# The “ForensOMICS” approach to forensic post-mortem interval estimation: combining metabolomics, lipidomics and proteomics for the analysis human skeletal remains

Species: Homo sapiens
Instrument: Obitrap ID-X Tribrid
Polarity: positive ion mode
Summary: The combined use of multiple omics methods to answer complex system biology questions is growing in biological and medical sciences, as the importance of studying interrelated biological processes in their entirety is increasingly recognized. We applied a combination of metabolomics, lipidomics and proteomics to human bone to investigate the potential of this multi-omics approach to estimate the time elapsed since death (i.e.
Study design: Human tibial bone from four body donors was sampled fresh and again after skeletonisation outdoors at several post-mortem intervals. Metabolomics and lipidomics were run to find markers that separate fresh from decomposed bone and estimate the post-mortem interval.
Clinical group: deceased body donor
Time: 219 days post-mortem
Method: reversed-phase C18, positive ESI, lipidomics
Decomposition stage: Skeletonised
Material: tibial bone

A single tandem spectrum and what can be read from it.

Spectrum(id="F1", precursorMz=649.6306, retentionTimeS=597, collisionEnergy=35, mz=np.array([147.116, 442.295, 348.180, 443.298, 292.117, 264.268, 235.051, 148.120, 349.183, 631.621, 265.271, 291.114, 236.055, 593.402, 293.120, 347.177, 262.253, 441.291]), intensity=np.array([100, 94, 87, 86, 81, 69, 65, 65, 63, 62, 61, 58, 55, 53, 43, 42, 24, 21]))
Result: Composition C42H82NO3+; not identified further. The selected precursor is its M+1 isotope peak. The spectrum may be mixed.
